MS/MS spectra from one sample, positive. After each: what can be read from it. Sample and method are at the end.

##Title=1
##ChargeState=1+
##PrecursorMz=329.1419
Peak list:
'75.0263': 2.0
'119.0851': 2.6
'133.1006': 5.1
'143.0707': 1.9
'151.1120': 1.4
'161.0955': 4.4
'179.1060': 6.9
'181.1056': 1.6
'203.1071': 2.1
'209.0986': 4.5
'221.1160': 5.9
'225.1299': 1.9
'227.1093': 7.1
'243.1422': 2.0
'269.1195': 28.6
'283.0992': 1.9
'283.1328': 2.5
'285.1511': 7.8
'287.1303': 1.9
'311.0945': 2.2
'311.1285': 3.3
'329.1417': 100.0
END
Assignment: Mass differences fit CO2 to 285.1511, C2H4O2 to 269.1195. Candidate ion formulas, none certain: C16H25O5S+ 0.70. Assuming C16H25O5S+: main product ions: 285.1511 C15H25O3S+, 269.1195 C14H21O3S+. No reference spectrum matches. It comes off at 65 s.

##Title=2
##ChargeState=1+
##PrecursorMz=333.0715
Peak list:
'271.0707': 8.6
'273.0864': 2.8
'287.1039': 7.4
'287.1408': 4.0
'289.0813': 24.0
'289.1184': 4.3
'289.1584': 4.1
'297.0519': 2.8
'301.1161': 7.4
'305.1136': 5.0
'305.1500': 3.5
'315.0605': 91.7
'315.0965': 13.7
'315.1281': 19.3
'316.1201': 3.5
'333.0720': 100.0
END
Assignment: Mass differences fit H2O to 315.0605, CO2 to 289.0813. Candidate ion formulas, none certain: C15H13N2O7+ 0.82. Top candidate: [M+H]+ of C15H12N2O7. Assuming C15H13N2O7+: fragments: 315.0605 C15H11N2O6+, 289.0813 C14H13N2O5+, 271.0707 C14H11N2O4+. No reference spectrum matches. It comes off at 122 s.

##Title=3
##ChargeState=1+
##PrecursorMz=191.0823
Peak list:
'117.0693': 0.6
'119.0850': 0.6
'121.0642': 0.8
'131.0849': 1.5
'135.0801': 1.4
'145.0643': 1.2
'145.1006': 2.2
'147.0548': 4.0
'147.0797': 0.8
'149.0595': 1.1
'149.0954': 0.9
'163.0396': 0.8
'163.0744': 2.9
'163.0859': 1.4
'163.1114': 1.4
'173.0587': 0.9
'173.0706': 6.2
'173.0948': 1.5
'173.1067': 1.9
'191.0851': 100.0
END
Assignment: Mass differences fit H2O to 173.0706, CO to 163.0859. By mass alone: 135.0801 C9H11O+, 121.0642 C8H9O+, 119.0850 C9H11+, 117.0693 C9H9+. No formula scored well. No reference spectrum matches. It comes off at 197 s.

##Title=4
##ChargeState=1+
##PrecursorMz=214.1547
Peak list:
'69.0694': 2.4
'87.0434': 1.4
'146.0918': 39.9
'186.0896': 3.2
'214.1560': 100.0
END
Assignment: Mass differences fit C5H8 to 146.0918. By mass alone: 146.0918 C5H12N3O2+, 69.0694 C5H9+. Candidate ion formulas, none certain: C10H20N3O2+ 0.39. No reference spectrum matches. It comes off at 198 s.

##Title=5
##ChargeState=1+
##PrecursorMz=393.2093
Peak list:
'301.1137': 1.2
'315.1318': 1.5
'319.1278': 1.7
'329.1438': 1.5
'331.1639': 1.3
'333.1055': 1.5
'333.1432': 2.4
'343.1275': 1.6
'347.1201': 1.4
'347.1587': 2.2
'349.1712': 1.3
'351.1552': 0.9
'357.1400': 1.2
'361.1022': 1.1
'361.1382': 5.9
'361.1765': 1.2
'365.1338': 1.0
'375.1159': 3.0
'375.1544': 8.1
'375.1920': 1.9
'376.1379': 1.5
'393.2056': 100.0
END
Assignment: Ion formula C16H34NaO9+; adduct and structure open. Another ion of the same compound would help confirm this. It comes off at 202 s.

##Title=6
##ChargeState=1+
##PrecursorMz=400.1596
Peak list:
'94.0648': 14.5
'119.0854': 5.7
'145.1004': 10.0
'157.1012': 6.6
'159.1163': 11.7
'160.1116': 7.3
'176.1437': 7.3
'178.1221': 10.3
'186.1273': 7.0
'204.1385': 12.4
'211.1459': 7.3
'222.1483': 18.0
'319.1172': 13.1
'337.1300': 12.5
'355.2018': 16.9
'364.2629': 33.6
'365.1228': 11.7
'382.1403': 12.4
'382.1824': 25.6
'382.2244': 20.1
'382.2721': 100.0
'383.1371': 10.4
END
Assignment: By mass alone: 160.1116 C11H14N+, 159.1163 C12H15+, 145.1004 C11H13+, 119.0854 C9H11+, 94.0648 C6H8N+. No formula scored well. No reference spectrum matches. It comes off at 205 s.

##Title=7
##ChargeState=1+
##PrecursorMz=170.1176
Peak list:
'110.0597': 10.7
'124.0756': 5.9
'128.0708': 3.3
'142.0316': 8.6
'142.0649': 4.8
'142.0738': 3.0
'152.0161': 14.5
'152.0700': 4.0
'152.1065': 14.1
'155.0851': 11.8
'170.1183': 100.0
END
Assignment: Mass differences fit H2O to 152.1065, C3H6 to 128.0708, C2H6O to 124.0756. Fragments: 152.1065 C9H14NO+, 128.0708 C6H10NO2+, 124.0756 C7H10NO+, 110.0597 C6H8NO+. Ion formula probably C9H16NO2+. It comes off at 221 s.

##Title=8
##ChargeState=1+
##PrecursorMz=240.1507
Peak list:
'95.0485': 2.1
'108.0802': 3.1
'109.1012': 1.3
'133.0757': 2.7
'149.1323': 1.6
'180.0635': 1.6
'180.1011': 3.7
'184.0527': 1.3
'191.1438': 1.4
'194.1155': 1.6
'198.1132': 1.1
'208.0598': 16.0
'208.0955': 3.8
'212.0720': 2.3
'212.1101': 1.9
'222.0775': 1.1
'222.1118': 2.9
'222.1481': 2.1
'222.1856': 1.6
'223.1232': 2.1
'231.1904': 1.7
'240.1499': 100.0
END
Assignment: Mass differences fit NH3 to 223.1232. By mass alone: 149.1323 C11H17+, 133.0757 C8H9N2+, 109.1012 C8H13+, 108.0802 C7H10N+. No formula scored well. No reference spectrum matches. It comes off at 278 s.

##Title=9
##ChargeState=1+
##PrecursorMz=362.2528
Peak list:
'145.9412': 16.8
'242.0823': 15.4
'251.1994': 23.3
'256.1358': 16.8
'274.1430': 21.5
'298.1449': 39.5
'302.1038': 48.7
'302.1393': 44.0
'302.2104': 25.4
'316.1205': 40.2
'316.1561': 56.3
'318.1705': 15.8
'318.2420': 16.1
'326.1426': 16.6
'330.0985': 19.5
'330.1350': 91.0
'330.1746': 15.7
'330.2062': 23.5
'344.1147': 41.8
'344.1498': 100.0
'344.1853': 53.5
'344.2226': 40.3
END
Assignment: Ion formula probably C18H36NO6+. The call may need more than this one scan. It comes off at 297 s.

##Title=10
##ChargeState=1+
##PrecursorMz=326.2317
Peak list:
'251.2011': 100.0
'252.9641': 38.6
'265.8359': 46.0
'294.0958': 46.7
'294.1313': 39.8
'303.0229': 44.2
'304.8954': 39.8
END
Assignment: Ion formula C18H32NO4+; adduct and structure open. A better scan would help confirm this. It comes off at 298 s.

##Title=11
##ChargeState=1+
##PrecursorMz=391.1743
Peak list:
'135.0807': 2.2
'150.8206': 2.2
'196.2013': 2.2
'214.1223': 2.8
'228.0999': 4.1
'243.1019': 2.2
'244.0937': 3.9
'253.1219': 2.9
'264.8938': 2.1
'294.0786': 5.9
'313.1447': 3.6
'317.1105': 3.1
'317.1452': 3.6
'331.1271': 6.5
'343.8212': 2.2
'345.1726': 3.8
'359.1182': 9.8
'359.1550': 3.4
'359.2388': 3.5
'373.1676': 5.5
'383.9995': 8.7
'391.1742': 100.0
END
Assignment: Assigned ions: 253.1219 C17H17O2+, 135.0807 C9H11O+. Likely formula C21H26O7 ([M+H]+, ion C21H27O7+). It comes off at 346 s.

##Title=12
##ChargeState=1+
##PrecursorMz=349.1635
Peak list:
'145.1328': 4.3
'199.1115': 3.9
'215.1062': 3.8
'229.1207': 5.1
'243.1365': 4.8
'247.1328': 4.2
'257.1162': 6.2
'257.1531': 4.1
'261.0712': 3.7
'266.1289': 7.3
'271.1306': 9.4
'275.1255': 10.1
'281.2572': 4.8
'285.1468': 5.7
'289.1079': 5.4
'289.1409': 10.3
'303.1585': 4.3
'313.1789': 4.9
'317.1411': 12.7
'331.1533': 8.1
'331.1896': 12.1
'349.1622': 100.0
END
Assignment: Mass differences fit C2H4O2 to 289.1409, CH2O2 + H2O to 285.1468. Fragments: 331.1533 C19H23O5+, 285.1468 C18H21O3+, 275.1255 C16H19O4+, 257.1162 C16H17O3+, 243.1365 C16H19O2+, 229.1207 C15H17O2+. Ion formula C19H25O6+; adduct and structure open. It comes off at 368 s.

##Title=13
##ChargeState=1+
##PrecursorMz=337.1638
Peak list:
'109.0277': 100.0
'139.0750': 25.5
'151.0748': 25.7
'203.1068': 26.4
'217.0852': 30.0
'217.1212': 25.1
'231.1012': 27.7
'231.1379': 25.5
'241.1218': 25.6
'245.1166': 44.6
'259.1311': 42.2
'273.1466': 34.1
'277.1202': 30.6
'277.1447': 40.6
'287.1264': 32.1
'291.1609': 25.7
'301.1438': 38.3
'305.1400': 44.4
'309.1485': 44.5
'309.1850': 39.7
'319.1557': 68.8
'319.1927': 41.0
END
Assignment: Mass differences fit CH2O2 + H2O to 273.1466. Main product ions: 245.1166 C15H17O3+, 109.0277 C6H5O2+. Likely formula C18H24O6 ([M+H]+, ion C18H25O6+). It comes off at 410 s.

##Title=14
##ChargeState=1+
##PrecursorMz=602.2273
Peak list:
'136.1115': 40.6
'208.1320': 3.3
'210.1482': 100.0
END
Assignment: Candidate ion formulas, none certain: C23H40NO17+ 0.84. Assuming C23H40NO17+: peaks explained: 210.1482 C12H20NO2+, 136.1115 C9H14N+. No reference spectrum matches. It comes off at 430 s.

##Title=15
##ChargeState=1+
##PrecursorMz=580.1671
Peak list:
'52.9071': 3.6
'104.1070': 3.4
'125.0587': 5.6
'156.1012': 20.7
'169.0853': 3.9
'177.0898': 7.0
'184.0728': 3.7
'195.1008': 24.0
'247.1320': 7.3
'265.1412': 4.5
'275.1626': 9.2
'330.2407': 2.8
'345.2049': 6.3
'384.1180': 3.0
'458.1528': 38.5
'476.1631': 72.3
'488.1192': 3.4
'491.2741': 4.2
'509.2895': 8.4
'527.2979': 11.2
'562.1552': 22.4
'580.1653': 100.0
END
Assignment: Mass differences fit H2O to 562.1552. By mass alone: 169.0853 C9H13O3+, 156.1012 C8H14NO2+, 125.0587 C7H9O2+. No formula scored well. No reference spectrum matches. It comes off at 508 s.

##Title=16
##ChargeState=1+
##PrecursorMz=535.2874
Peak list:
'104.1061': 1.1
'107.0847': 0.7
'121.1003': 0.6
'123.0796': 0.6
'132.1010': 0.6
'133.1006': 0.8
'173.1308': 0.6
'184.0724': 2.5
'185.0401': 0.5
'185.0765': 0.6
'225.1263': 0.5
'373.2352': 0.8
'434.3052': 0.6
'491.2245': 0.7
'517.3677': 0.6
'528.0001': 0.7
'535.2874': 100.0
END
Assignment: By mass alone: 133.1006 C10H13+, 132.1010 C6H14NO2+, 121.1003 C9H13+, 107.0847 C8H11+, 104.1061 C5H14NO+. Often a marker: 104.1061 (choline); isomers are possible. No formula scored well. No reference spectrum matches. It comes off at 538 s.

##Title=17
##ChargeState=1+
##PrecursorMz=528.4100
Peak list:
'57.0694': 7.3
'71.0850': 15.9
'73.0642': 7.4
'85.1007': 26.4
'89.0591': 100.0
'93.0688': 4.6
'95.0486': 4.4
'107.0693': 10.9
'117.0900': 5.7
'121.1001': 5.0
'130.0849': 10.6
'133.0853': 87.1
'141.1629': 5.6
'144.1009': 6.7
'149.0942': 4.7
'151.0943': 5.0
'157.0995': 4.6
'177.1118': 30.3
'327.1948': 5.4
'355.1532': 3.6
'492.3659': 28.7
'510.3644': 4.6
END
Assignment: Assigned ions: 177.1118 C8H17O4+, 133.0853 C6H13O3+, 107.0693 C4H11O3+, 89.0591 C4H9O2+, 85.1007 C6H13+, 71.0850 C5H11+. Tentatively CCCCCCCCCCOCCOCCOCCOCCOCCOCCOCCOCCO or a related isomer (C26H54O9, [M+NH4]+). Class: Organooxygen compounds. It comes off at 575 s.
Chance of each structure for C26H54O9 [M+NH4]+: CCCCCCCCCCOCCOCCOCCOCCOCCOCCOCCOCCO, p=67%; something else, p=33%

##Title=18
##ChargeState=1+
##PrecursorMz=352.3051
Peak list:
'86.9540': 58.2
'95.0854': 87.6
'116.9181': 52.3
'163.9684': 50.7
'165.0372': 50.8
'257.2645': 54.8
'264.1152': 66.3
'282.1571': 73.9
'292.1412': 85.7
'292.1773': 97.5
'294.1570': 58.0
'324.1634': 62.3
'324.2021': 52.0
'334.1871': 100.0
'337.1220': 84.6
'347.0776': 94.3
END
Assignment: Ion formula probably C18H42NO5+. Another ion of the same compound would help confirm this. It comes off at 576 s.

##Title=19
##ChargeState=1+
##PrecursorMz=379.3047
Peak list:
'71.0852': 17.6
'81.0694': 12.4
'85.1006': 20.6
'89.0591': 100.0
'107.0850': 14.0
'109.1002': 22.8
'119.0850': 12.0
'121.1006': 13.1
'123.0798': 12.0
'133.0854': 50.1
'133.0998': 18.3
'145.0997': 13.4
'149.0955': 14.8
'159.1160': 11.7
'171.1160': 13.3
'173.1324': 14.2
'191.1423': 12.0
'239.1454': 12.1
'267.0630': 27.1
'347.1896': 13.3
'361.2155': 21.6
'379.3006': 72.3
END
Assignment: By mass alone: 133.0854 C6H13O3+, 109.1002 C8H13+, 89.0591 C4H9O2+, 85.1006 C6H13+, 71.0852 C5H11+. Often a marker: 133.0854 (polyethylene glycol unit), 89.0591 (polyethylene glycol unit); isomers are possible. Candidate ion formulas, none certain: C20H43O6+ 0.38. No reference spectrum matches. It comes off at 576 s.

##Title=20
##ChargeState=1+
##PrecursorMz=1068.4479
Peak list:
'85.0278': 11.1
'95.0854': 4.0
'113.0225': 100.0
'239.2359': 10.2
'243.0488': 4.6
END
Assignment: By mass alone: 113.0225 C5H5O3+, 85.0278 C4H5O2+. No formula scored well. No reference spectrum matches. It comes off at 655 s.

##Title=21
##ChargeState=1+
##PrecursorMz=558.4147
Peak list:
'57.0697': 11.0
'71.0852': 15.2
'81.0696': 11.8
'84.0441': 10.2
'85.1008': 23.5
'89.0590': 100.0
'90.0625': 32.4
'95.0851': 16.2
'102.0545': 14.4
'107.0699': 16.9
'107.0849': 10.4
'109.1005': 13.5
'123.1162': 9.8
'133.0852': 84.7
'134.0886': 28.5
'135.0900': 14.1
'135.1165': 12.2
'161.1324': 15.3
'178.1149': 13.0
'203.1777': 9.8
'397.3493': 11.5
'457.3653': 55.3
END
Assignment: Fragment formulas: 457.3653 C30H49O3+, 107.0699 C4H11O3+, 95.0851 C7H11+, 85.1008 C6H13+. Ion formula probably C34H56NO5+. It comes off at 673 s.

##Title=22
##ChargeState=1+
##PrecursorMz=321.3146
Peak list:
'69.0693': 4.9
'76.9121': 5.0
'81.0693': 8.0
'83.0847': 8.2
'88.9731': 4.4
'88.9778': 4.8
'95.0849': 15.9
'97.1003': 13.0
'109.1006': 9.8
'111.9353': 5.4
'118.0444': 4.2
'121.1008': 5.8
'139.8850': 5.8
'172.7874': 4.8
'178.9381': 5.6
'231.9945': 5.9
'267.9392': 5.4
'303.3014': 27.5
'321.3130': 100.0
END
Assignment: Ion formula C22H41O+; adduct and structure open. A better scan would help confirm this. It comes off at 700 s.

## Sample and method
Source given for the study: environmental samples
MS platform: LTQ Orbitrap Elite
Study design: Marine dissolved organic matter was collected from a pier over a diel cycle in 2022 and profiled by non-targeted LC-MS/MS in positive mode.
Material: seawater dissolved organic matter
Extract: PPL solid-phase extraction
Setting: coastal pier, diel sampling
Method: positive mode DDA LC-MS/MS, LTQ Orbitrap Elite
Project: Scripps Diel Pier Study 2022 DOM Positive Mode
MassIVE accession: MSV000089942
